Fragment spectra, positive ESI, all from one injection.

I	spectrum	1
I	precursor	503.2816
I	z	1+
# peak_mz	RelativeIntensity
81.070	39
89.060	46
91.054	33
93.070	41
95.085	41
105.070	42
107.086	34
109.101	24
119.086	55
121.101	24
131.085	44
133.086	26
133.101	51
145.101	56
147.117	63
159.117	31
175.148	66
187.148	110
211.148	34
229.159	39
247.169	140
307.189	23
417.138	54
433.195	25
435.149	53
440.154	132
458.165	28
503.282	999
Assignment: C23H44NaO10+; most likely C23H44O10 as [M+Na]+. No structure assigned. Another ion of the same compound would help confirm this. (p = 0.87). RT 342 s.
Annotated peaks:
  81.070 = C6H9+
  89.060 = C4H9O2+
  91.054 = C7H7+
  93.070 = C7H9+
  95.085 = C7H11+
  105.070 = C8H9+
  107.086 = C8H11+
  109.101 = C8H13+
  119.086 = C9H11+
  121.101 = C9H13+
  131.085 = C10H11+
  145.101 = C11H13+
  147.117 = C11H15+
  159.117 = C12H15+
  175.148 = C13H19+
  187.148 = C14H19+
  211.148 = C16H19+
  229.159 = C16H21O+
  247.169 = C16H23O2+
  503.282 = precursor

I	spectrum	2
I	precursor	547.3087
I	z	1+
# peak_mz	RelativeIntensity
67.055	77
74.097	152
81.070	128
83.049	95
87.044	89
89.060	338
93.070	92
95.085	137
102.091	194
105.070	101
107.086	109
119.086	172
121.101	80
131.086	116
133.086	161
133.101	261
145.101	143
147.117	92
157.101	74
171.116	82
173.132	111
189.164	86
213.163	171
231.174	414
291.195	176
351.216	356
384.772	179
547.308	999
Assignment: C25H48NaO11+; most likely C25H48O11 as [M+Na]+. No structure assigned. Another ion of the same compound would help confirm this. (p = 0.83). RT 342 s.
Annotated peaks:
  67.055 = C5H7+
  81.070 = C6H9+
  83.049 = C5H7O+
  87.044 = C4H7O2+
  89.060 = C4H9O2+
  93.070 = C7H9+
  95.085 = C7H11+
  105.070 = C8H9+
  107.086 = C8H11+
  119.086 = C9H11+
  121.101 = C9H13+
  131.086 = C10H11+
  145.101 = C11H13+
  147.117 = C11H15+
  157.101 = C12H13+
  171.116 = C13H15+
  173.132 = C13H17+
  189.164 = C14H21+
  213.163 = C16H21+
  231.174 = C16H23O+
  291.195 = C18H27O3+
  547.308 = precursor

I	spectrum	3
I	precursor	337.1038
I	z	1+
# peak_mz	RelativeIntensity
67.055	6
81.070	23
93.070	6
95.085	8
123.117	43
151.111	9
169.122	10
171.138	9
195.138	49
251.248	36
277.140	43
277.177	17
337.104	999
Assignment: Composition C18H18NaO5+; not identified further. Another ion of the same compound would help confirm this. RT 342 s.

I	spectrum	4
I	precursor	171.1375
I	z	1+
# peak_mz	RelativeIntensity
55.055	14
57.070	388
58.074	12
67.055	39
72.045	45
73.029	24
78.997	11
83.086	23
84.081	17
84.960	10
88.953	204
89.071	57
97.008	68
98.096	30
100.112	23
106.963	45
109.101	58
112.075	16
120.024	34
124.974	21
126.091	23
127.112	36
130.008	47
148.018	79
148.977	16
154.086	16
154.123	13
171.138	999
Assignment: [M+H-H2O]+ of C10H20O3; a weak lead is 2-hydroxyethyl octanoate, CCCCCCCC(=O)OCCO or something close to it. RT 343 s.

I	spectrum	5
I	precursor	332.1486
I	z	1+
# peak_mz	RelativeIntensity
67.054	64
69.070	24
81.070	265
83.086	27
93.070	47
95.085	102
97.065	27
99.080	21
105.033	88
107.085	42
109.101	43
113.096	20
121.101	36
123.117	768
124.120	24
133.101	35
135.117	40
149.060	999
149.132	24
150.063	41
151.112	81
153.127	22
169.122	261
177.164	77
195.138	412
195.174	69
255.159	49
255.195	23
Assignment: [M+NH4]+ of C18H18O5, probably Diethylene glycol dibenzoate, O=C(OCCOCCOC(=O)c1ccccc1)c1ccccc1. (p = 0.88). RT 343 s.
Annotated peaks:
  67.054 = C5H7+
  81.070 = C6H9+
  93.070 = C7H9+
  95.085 = C7H11+
  105.033 = C7H5O+ benzoyl
  107.085 = C8H11+
  109.101 = C8H13+
  123.117 = C9H15+
  135.117 = C10H15+
  149.060 = C9H9O2+
  151.112 = C10H15O+
  169.122 = C10H17O2+
  195.138 = C12H19O2+
Possible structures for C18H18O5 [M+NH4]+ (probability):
  Diethylene glycol dibenzoate, O=C(OCCOCCOC(=O)c1ccccc1)c1ccccc1 (88%)
  something else (12%)

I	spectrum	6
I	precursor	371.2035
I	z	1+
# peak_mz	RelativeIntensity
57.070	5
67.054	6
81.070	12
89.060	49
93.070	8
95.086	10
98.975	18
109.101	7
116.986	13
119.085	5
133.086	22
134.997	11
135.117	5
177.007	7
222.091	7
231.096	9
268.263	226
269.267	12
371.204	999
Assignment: Composition C17H32NaO7+; not identified further. Another ion of the same compound would help confirm this. RT 343 s.

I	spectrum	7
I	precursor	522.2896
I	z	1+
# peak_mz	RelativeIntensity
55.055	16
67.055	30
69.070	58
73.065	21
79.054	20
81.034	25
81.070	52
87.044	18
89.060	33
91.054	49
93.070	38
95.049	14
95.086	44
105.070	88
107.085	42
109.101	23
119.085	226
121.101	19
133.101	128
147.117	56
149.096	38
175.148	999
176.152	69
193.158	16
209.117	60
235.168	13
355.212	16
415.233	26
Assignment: C24H44NO11+; most likely C24H40O11 as [M+NH4]+. No structure assigned. (p = 0.77). RT 343 s.
Annotated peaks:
  69.070 = C5H9+
  81.070 = C6H9+
  91.054 = C7H7+
  95.086 = C7H11+
  105.070 = C8H9+
  107.085 = C8H11+
  119.085 = C9H11+
  147.117 = C11H15+
  175.148 = C13H19+
  209.117 = C12H17O3+

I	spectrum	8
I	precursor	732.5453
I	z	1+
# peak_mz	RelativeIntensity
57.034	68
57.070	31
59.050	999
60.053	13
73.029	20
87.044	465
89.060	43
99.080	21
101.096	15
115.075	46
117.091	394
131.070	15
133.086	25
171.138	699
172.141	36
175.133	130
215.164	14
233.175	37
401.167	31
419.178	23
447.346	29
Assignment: [M+NH4]+ of C36H74O13, probably PPG (12), CC(O)COC(C)COC(C)COC(C)COC(C)COC(C)COC(C)COC(C)COC(C)COC(C)COC(C)COC(C)CO. Class: Organooxygen compounds. (p = 0.86). RT 344 s.
Annotated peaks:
  57.034 = C3H5O+
  59.050 = C3H7O+
  87.044 = C4H7O2+
  89.060 = C4H9O2+
  115.075 = C6H11O2+
  117.091 = C6H13O2+
  171.138 = C10H19O2+
  175.133 = C9H19O3+
Possible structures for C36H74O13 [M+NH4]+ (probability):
  PPG (12), CC(O)COC(C)COC(C)COC(C)COC(C)COC(C)COC(C)COC(C)COC(C)COC(C)COC(C)COC(C)CO (86%)
  something else (14%)

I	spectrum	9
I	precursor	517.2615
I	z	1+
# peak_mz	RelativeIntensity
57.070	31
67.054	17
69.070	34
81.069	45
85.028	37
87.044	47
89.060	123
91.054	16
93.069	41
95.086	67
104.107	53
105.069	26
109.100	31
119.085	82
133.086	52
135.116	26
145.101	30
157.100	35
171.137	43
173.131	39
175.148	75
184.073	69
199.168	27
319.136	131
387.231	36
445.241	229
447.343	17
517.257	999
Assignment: Fragments with one fitting formula: 145.101 C11H13+, 119.085 C9H11+, 104.107 C5H14NO+, 95.086 C7H11+, 91.054 C7H7+, 89.060 C4H9O2+, 87.044 C4H7O2+, 85.028 C4H5O2+, 81.069 C6H9+, 69.070 C5H9+, 67.054 C5H7+, 57.070 C4H9+. Possible markers: 104.107 (choline), 89.060 (polyethylene glycol unit). No confident formula. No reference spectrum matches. RT 344 s.

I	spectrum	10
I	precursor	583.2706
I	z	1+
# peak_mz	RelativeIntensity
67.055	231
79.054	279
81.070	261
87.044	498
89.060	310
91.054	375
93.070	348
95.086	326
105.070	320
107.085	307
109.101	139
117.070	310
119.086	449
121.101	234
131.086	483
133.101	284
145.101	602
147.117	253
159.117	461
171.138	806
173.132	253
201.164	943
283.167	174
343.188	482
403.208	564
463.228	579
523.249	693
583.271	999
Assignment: C27H44NaO12+; most likely C27H44O12 as [M+Na]+. No structure assigned. Another ion of the same compound would help confirm this. (p = 0.74). RT 344 s.
Annotated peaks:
  67.055 = C5H7+
  79.054 = C6H7+
  81.070 = C6H9+
  87.044 = C4H7O2+
  89.060 = C4H9O2+
  91.054 = C7H7+
  93.070 = C7H9+
  95.086 = C7H11+
  105.070 = C8H9+
  107.085 = C8H11+
  109.101 = C8H13+
  117.070 = C9H9+
  119.086 = C9H11+
  121.101 = C9H13+
  131.086 = C10H11+
  145.101 = C11H13+
  147.117 = C11H15+
  159.117 = C12H15+
  171.138 = C10H19O2+
  173.132 = C13H17+
  201.164 = C15H21+
  283.167 = C17H24NaO2+
  343.188 = C19H28NaO4+
  403.208 = C21H32NaO6+
  523.249 = C25H40NaO10+ loss of C2H4O2
  583.271 = precursor

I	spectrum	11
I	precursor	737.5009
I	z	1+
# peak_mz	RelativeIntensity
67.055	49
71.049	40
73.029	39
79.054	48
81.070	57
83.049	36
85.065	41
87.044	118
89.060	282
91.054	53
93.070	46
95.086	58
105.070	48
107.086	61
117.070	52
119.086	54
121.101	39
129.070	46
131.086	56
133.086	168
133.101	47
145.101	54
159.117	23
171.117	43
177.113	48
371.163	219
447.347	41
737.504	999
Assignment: [M+Na]+ of C36H74O13, probably PPG (12), CC(O)COC(C)COC(C)COC(C)COC(C)COC(C)COC(C)COC(C)COC(C)COC(C)COC(C)COC(C)CO. Class: Organooxygen compounds. Another ion of the same compound would help confirm this. (p = 0.78). RT 346 s.
Annotated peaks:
  67.055 = C5H7+
  71.049 = C4H7O+
  73.029 = C3H5O2+
  79.054 = C6H7+
  81.070 = C6H9+
  83.049 = C5H7O+
  85.065 = C5H9O+
  87.044 = C4H7O2+
  89.060 = C4H9O2+
  91.054 = C7H7+
  93.070 = C7H9+
  95.086 = C7H11+
  105.070 = C8H9+
  107.086 = C8H11+
  117.070 = C9H9+
  119.086 = C9H11+
  121.101 = C9H13+
  129.070 = C10H9+
  131.086 = C10H11+
  145.101 = C11H13+
  159.117 = C12H15+
  171.117 = C13H15+
  177.113 = C8H17O4+
  737.504 = precursor

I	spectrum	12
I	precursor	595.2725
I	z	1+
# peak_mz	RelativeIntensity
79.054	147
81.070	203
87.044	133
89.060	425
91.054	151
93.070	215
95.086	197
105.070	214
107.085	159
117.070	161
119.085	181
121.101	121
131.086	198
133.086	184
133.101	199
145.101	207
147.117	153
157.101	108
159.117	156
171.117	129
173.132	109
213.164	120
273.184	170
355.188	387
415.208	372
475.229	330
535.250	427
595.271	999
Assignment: Ion formula probably C28H44NaO12+. Another ion of the same compound would help confirm this. (p = 0.69). RT 346 s.
Annotated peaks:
  79.054 = C6H7+
  81.070 = C6H9+
  87.044 = C4H7O2+
  89.060 = C4H9O2+
  91.054 = C7H7+
  93.070 = C7H9+
  95.086 = C7H11+
  105.070 = C8H9+
  107.085 = C8H11+
  117.070 = C9H9+
  119.085 = C9H11+
  121.101 = C9H13+
  131.086 = C10H11+
  145.101 = C11H13+
  147.117 = C11H15+
  157.101 = C12H13+
  159.117 = C12H15+
  171.117 = C13H15+
  173.132 = C13H17+
  213.164 = C16H21+
  273.184 = C18H25O2+
  355.188 = C20H28NaO4+
  415.208 = C22H32NaO6+
  475.229 = C24H36NaO8+
  535.250 = C26H40NaO10+ loss of C2H4O2
  595.271 = precursor

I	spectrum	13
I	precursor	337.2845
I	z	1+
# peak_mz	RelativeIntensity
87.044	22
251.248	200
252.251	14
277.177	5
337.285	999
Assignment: Ion formula probably C20H37N2O2+. (p = 0.68). RT 346 s.
Annotated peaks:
  87.044 = C4H7O2+
  251.248 = C16H31N2+ loss of C4H6O2
  337.285 = precursor

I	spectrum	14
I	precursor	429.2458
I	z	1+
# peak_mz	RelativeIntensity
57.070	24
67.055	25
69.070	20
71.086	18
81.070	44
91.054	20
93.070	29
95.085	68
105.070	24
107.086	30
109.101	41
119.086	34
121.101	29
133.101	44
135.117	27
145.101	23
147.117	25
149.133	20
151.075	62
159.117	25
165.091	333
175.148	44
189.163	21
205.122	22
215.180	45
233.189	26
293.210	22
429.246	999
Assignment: C20H38NaO8+; most likely C20H38O8 as [M+Na]+. No structure assigned. This scan alone may not settle the call. (p = 0.89). RT 347 s.
Annotated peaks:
  57.070 = C4H9+
  67.055 = C5H7+
  69.070 = C5H9+
  71.086 = C5H11+
  81.070 = C6H9+
  91.054 = C7H7+
  93.070 = C7H9+
  95.085 = C7H11+
  105.070 = C8H9+
  107.086 = C8H11+
  109.101 = C8H13+
  119.086 = C9H11+
  121.101 = C9H13+
  135.117 = C10H15+
  145.101 = C11H13+
  147.117 = C11H15+
  149.133 = C11H17+
  151.075 = C9H11O2+
  159.117 = C12H15+
  165.091 = C10H13O2+
  175.148 = C13H19+
  189.163 = C14H21+
  205.122 = C13H17O2+
  215.180 = C16H23+
  233.189 = C16H25O+
  293.210 = C18H29O3+
  429.246 = precursor
Possible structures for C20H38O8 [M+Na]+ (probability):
  CCCCCCCCCC(=O)OCCOCCOCCOCCOCC(=O)O (45%)
  something else (55%)

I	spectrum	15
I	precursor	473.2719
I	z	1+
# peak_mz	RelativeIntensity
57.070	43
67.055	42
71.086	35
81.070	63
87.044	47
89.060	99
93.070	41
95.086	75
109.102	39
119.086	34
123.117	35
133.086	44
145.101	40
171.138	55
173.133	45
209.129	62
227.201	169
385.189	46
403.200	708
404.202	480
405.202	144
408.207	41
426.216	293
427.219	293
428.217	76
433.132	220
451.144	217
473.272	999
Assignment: Composition C22H42NaO9+; not identified further. This scan alone may not settle the call. RT 348 s.

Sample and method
Source: Homo sapiens
Acquired on: Q Exactive
Study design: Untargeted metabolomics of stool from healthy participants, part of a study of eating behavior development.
Run details: method: C18 RP-UHPLC, Q Exactive, positive mode; material: stool; extract: ethanol-water (9:1); clinical group: healthy
Project: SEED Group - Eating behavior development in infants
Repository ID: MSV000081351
